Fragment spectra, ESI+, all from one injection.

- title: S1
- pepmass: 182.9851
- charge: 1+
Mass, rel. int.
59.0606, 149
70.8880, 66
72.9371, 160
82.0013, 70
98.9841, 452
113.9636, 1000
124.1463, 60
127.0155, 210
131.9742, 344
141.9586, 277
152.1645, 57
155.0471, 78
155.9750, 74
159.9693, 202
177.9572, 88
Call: Reads as inorganic or metal-containing ion. (p = 0.80). Observed at 7.4 min.

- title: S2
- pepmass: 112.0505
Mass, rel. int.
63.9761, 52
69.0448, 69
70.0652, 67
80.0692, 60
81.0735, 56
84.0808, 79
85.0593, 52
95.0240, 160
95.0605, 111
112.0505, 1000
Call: Losses from the precursor: NH3 to 95.0240, HNCO to 69.0448. Tentative composition C4H6N3O+. This spectrum alone may not be enough to confirm it. Observed at 7.4 min.

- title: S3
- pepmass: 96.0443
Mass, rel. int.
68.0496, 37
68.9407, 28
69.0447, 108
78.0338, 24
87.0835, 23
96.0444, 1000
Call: Losses from the precursor: H2O to 78.0338, CO to 68.0496. Composition C5H6NO+; not identified further. May be an in-source fragment. Observed at 7.4 min.

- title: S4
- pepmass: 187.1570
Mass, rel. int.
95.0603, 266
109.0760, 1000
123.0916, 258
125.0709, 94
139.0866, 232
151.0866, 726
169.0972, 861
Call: Formula: undetermined. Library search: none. Observed at 7.4 min.

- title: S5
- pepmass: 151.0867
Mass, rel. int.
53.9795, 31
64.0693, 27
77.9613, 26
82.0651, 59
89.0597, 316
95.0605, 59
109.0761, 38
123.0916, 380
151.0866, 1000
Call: Losses from the precursor: CO to 123.0916. Assigned ions: 123.0916 C7H11N2+, 109.0761 C6H9N2+, 95.0605 C5H7N2+, 82.0651 C5H8N+. Likely formula C8H10N2O ([M+H]+, ion C8H11N2O+). (p = 0.78). Observed at 7.4 min.
Candidates for C8H10N2O [M+H]+, with the chance of each: 0.10 4-(2-methyl-1H-imidazol-5-yl)but-3-enal, Cc1ncc(C=CCC=O)[nH]1 | 0.10 3,6-dimethyl-2,4-dihydropyrrolo[3,2-b]pyrrol-5-ol, CC1=c2[nH]c(O)c(C)c2=NC1 | 0.06 5-cyclopropyl-1-methylpyrazole-4-carbaldehyde, Cn1ncc(C=O)c1C1CC1 | 0.04 2-methyl-6,7-dihydro-4H-indazol-5-one, Cn1cc2c(n1)CCC(=O)C2 | 0.70 not listed

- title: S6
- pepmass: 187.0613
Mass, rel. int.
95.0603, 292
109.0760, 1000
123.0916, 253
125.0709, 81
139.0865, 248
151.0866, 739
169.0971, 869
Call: Low-mass fragments fit 151.0866 C8H11N2O+, 139.0865 C7H11N2O+, 125.0709 C6H9N2O+, 123.0916 C7H11N2+, 109.0760 C6H9N2+, 95.0603 C5H7N2+. Formula: undetermined. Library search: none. Observed at 7.4 min.

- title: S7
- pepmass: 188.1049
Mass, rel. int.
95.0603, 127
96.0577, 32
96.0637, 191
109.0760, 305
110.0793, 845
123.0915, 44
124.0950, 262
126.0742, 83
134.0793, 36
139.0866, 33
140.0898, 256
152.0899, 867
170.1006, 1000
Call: Low-mass fragments fit 109.0760 C6H9N2+, 95.0603 C5H7N2+. Formula: undetermined. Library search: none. Observed at 7.4 min.

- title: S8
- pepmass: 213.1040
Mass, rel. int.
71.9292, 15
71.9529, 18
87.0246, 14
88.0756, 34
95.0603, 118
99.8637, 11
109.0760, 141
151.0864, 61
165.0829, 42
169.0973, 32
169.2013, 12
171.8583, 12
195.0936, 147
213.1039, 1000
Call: Losses from the precursor: H2O to 195.0936. Low-mass fragments fit 151.0864 C8H11N2O+, 109.0760 C6H9N2+, 95.0603 C5H7N2+, 88.0756 C4H10NO+. Formula: undetermined. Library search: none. Observed at 7.4 min.

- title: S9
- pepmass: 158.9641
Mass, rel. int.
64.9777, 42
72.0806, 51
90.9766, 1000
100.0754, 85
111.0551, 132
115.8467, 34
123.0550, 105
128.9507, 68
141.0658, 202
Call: Formula: undetermined. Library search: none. Observed at 7.4 min.

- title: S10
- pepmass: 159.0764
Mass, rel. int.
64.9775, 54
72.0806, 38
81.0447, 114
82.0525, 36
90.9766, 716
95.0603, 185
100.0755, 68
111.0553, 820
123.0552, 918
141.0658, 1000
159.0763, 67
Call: Losses from the precursor: H2O to 141.0658, 2 H2O to 123.0552, CH2O2 + H2O to 95.0603. [M+H]+ of C6H10N2O3, probably 1-(1H-imidazol-4-yl)propane-1,2,3-triol, OCC(O)C(O)c1c[nH]cn1. Likely class: Azoles. (p = 0.72). Observed at 7.4 min.
Candidates for C6H10N2O3 [M+H]+, with the chance of each: 0.72 1-(1H-imidazol-4-yl)propane-1,2,3-triol, OCC(O)C(O)c1c[nH]cn1 | 0.28 not listed

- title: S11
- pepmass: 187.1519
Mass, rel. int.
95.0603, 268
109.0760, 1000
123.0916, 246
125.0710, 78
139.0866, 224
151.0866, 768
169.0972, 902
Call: Formula: undetermined. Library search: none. Observed at 7.4 min.

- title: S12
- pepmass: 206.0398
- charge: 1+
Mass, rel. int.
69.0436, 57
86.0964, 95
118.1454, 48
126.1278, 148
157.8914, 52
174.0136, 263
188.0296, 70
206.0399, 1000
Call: Losses from the precursor: H2O to 188.0296, CH4O to 174.0136. Formula: undetermined. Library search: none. Observed at 7.5 min.

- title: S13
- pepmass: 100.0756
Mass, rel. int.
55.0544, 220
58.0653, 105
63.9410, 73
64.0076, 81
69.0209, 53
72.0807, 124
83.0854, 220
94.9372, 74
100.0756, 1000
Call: Losses from the precursor: CO to 72.0807, C2H2O to 58.0653, CH3NO to 55.0544. Tentative composition C5H10NO+. Observed at 7.5 min.

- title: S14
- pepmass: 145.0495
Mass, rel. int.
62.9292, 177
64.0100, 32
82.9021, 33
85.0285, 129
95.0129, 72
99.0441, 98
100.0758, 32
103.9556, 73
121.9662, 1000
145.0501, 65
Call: Losses from the precursor: C2H4O2 to 85.0285. Fragment formulas: 99.0441 C5H7O2+, 85.0285 C4H5O2+. Composition C6H9O4+; not identified further. Some main peaks are unassigned, so the spectrum may be mixed. Observed at 7.5 min.

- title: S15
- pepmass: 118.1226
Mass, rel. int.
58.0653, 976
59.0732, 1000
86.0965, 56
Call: Likely formula C6H15NO ([M+H]+, ion C6H16NO+). (p = 0.79). Observed at 7.5 min.
Candidates for C6H16NO [M]+, with the chance of each: 0.12 2-methylcholine, CC(O)C[N+](C)(C)C | 0.04 3-hydroxypropyl(trimethyl)azanium, C[N+](C)(C)CCCO | 0.84 not listed

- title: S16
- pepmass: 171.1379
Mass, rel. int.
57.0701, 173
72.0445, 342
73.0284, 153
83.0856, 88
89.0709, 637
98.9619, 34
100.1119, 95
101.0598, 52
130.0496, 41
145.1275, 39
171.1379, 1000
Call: Fragments: 73.0284 C3H5O2+, 57.0701 C4H9+. Likely formula C10H18O2 ([M+H]+, ion C10H19O2+). Observed at 7.5 min.

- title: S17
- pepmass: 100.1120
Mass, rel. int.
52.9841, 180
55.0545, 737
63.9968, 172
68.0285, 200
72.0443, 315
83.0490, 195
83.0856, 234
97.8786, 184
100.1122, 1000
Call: Losses from the precursor: NH3 to 83.0856, C2H7N to 55.0545. Composition C6H14N+; not identified further. Observed at 7.5 min.

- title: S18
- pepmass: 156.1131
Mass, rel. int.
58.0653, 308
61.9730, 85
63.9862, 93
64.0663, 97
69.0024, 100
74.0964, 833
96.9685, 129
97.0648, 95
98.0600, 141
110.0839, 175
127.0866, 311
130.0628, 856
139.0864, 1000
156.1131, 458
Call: Losses from the precursor: NH3 to 139.0864. Main product ions: 139.0864 C7H11N2O+, 74.0964 C4H12N+. Likely formula C7H13N3O ([M+H]+, ion C7H14N3O+). (p = 0.85). Observed at 7.5 min.

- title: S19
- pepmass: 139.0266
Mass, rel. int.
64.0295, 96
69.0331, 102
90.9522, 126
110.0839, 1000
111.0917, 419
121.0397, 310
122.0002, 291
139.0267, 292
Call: Losses from the precursor: NH3 to 122.0002. Low-mass fragments fit 69.0331 C4H5O+. Formula: undetermined. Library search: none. Observed at 7.5 min.

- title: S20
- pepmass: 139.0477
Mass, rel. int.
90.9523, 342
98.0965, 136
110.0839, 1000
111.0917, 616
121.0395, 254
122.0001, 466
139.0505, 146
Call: Formula: undetermined. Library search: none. Observed at 7.6 min.

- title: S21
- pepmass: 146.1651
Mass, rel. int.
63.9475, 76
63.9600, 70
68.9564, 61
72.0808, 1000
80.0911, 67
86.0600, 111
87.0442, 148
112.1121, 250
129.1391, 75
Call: [M+H]+ of C7H19N3, probably spermidine, NCCCCNCCCN. Likely class: Organonitrogen compounds. (p = 0.85). Observed at 7.6 min.
Candidates for C7H19N3 [M+H]+, with the chance of each: 0.85 spermidine, NCCCCNCCCN | 0.15 not listed

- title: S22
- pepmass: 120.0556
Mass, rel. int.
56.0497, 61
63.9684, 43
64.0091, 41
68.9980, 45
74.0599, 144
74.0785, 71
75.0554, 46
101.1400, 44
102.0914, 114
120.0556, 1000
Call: Tentative composition C6H6N3+. This spectrum alone may not be enough to confirm it. Observed at 7.6 min.

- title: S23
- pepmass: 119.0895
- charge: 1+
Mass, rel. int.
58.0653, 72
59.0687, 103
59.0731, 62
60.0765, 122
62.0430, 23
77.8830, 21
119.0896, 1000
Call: Losses from the precursor: C2H4O2 to 59.0687. Formula: undetermined. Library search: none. Observed at 7.6 min.

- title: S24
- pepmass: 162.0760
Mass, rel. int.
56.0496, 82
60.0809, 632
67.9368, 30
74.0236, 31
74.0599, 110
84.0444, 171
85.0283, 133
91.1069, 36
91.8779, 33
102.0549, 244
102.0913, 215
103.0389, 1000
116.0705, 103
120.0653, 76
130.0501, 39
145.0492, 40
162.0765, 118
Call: Losses from the precursor: CH2O2 to 116.0705, C2H4O2 to 102.0549. Tentatively Glutamic acid gamma methyl ester, COC(=O)CCC(N)C(=O)O (C6H11NO4, [M+H]+). Likely class: Carboxylic acids and derivatives. (p = 0.66). Observed at 7.6 min.
Candidates for C6H11NO4 [M+H]+, with the chance of each: 0.66 Glutamic acid gamma methyl ester, COC(=O)CCC(N)C(=O)O | 0.03 methyl glutamate, COC(=O)C(N)CCC(=O)O | 0.31 not listed

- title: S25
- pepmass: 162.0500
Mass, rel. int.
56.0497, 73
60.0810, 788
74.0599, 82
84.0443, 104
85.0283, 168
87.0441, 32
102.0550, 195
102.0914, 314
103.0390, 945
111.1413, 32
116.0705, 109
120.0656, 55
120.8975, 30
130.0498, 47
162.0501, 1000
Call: Low-mass fragments fit 84.0443 C4H6NO+. Formula: undetermined. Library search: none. Observed at 7.6 min.

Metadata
Organism or sample type: Komagataella phaffii
Acquired on: Q Exactive HF
Study design: Untargeted HILIC LC-MS/MS metabolomics of the yeast Komagataella phaffii, acquired in positive ion mode on a Q Exactive HF. The dataset holds a single run and supports no comparison between groups.
This injection: method: HILIC BEH Amide, positive mode, Q Exactive HF, ddMS2
Title: Komagataella phaffii metabolites BEH Amide 10mM HCOONH4 17min
Repository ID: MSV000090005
